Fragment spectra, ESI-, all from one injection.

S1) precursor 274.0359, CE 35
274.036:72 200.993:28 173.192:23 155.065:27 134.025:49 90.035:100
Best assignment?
Ion formula probably C13H8NO6-. A better scan would help confirm this. (p = 0.73). RT 7.4 min.
Peaks:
m/z 90.035 C6H4N-
m/z 134.025 C7H4NO2-
m/z 274.036 C13H8NO6- (precursor)

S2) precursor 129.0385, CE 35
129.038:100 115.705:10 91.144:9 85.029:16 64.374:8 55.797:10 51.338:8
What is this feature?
Ion formula probably C5H6NO3-. What was isolated is the M+1 isotope of that ion. The spectrum may be mixed. RT 2.3 min.

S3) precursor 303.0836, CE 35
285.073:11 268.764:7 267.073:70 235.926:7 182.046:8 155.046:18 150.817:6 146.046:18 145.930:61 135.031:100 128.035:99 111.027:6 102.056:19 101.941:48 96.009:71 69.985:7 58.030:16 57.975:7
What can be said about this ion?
The ion is C11H15N2O8-. RT 2.9 min.

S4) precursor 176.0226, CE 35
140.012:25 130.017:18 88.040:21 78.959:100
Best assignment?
Precursor loses CH2O2 to 130.017. Formula candidates: C4H7N3O3P- (66% of fragment height). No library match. RT 0.8 min.

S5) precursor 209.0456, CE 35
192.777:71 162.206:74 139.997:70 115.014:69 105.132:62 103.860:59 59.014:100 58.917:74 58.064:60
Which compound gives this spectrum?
Ion formula probably C10H9O5-. Much of the strong signal is not assigned to this ion. RT 7.2 min.

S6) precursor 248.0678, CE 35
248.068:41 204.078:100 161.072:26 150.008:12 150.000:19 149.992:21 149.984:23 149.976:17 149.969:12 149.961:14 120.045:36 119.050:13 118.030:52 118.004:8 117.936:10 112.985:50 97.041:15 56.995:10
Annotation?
Precursor loses CO2 to 204.078. No confident formula. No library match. RT 5.2 min.

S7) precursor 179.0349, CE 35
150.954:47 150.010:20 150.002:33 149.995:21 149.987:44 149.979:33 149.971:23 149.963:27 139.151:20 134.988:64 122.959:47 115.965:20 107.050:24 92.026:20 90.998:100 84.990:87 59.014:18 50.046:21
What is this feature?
C9H7O4-; most likely C9H8O4 as [M-H]-. No structure assigned. Much of the strong signal is not assigned to this ion. The spectrum may be mixed. RT 5.1 min.

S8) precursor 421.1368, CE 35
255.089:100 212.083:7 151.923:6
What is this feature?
Formula candidates: C18H21N4O8- (44% of fragment height). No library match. RT 7.2 min.

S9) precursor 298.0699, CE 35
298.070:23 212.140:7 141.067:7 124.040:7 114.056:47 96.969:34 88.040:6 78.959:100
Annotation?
Tentatively O=C(O)C1CCCN1CC(O)C(O)COP(=O)(O)O (C9H18NO8P, [M-H]-). (p = 0.58). RT 5.4 min.
Chance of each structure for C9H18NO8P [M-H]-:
O=C(O)C1CCCN1CC(O)C(O)COP(=O)(O)O: 0.58
Phosphopantothenic acid, CC(C)(COP(=O)(O)O)C(O)C(=O)NCCC(=O)O: 0.03
other: 0.39
Peaks:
m/z 78.959 O3P-
m/z 88.040 C3H6NO2-
m/z 96.969 H2O4P-
m/z 114.056 C5H8NO2-
m/z 124.040 C6H6NO2-
m/z 298.070 C9H17NO8P- (precursor)

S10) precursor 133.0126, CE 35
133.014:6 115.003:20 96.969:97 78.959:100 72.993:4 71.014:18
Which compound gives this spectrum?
The ion is C4H5O5-. Much of the strong signal is not assigned to this ion. RT 1.2 min.

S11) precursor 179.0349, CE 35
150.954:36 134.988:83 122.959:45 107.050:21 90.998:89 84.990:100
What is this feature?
Ion formula probably C9H7O4-. Much of the strong signal is not assigned to this ion. The spectrum may be mixed. RT 6.9 min.

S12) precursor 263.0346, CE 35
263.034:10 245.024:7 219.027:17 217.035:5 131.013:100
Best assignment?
Possibly a dimer of the ion at 131.013. Formula candidates: C8H11N2O6S- (66% of fragment height). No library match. RT 0.7 min.

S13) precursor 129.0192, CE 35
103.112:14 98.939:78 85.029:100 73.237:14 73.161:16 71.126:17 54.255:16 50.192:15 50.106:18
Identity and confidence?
Ion formula probably C5H5O4-. Much of the strong signal is not assigned to this ion. The spectrum may be mixed. RT 4.5 min.

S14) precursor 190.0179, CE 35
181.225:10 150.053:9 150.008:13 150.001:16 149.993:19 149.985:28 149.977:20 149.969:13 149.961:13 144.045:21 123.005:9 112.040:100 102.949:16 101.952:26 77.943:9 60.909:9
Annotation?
No confident formula. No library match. RT 4.1 min.

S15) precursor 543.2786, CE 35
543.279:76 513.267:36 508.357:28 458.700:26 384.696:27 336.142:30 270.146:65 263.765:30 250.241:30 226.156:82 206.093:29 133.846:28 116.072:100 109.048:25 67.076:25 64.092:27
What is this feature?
Precursor loses CH2O to 513.267. No confident formula. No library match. RT 6.9 min.

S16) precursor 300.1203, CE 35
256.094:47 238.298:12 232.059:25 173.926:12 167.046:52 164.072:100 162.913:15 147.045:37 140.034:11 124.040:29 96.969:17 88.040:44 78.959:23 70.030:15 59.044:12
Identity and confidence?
C12H18N3O6-; most likely C12H19N3O6 as [M-H]-. No structure assigned. A better scan would help confirm this. (p = 0.88). RT 4.2 min.
Chance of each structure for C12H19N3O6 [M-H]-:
CC(NC(=O)C(NC(=O)C1CCC(=O)N1)C(C)O)C(=O)O (in silico): 0.12
other: 0.88
Peaks:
m/z 70.030 C3H4NO-
m/z 88.040 C3H6NO2-
m/z 124.040 C6H6NO2-
m/z 147.045 C9H7O2-
m/z 164.072 C9H10NO2-
m/z 167.046 C7H7N2O3-
m/z 256.094 C10H14N3O5-

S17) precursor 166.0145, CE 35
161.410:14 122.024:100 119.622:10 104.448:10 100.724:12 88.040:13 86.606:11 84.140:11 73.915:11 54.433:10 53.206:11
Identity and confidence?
C7H4NO4-; most likely C7H5NO4 as [M-H]-. No structure assigned. Much of the strong signal is not assigned to this ion. RT 2.4 min.

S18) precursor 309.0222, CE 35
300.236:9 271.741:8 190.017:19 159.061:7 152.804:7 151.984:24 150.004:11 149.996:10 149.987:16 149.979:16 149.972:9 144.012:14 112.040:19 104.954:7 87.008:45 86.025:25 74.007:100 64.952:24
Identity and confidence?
Ion formula probably C9H13N2O6S2-. (p = 0.51). RT 2.9 min.
Peaks:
m/z 64.952 HS2-
m/z 74.007 C2H4NS-
m/z 86.025 C3H4NO2-
m/z 87.008 C3H3O3-
m/z 112.040 C5H6NO2-
m/z 144.012 C5H6NO2S-
m/z 150.004 C3H4NO6-
m/z 151.984 C3H6NO2S2-
m/z 190.017 C6H8NO4S-

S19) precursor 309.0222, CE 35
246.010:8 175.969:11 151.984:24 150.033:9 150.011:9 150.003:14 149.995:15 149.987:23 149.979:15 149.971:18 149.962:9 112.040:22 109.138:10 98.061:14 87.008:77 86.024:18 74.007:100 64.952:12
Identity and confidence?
Ion formula probably C9H13N2O6S2-. (p = 0.51). RT 3.4 min.
Peaks:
m/z 64.952 HS2-
m/z 74.007 C2H4NS-
m/z 86.024 C3H4NO2-
m/z 87.008 C3H3O3-
m/z 98.061 C5H8NO-
m/z 112.040 C5H6NO2-
m/z 149.987 C3H4NO4S-
m/z 151.984 C3H6NO2S2-
m/z 175.969 CH6NO5S2-

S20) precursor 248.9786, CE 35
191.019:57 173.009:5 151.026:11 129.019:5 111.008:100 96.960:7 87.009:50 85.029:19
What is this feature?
No confident formula. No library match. RT 1.8 min.

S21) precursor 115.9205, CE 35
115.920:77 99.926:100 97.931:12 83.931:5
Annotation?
Likely inorganic or metal-containing ion. (p = 0.80). RT 7.0 min.

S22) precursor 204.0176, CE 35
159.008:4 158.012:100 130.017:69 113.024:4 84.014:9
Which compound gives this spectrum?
Likely metal adduct ion. (p = 0.64). RT 0.7 min.

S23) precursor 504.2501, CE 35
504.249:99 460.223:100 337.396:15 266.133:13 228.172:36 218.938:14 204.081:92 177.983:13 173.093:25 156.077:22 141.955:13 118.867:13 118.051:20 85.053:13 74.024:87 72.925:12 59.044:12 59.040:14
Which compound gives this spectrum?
No confident formula. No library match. RT 6.7 min.

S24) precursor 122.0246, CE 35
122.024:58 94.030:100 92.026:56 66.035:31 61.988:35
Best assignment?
Ion formula probably C6H4NO2-. (p = 0.87). RT 7.5 min.
Peaks:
m/z 66.035 C4H4N-
m/z 94.030 C5H4NO-
m/z 122.024 C6H4NO2- (precursor)

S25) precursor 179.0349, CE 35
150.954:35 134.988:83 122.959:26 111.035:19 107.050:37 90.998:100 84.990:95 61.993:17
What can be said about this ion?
Ion formula probably C9H7O4-. Much of the strong signal is not assigned to this ion. RT 5.8 min.

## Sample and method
Organism: Homo sapiens
Acquired on: Thermo Fusion Tribrid Orbitrap
Sample: clinical group: ulcerative colitis; treatment: before FMT-AID; material: colon biopsy; factor: Pre-FMT; sample source: Biopsy
Study: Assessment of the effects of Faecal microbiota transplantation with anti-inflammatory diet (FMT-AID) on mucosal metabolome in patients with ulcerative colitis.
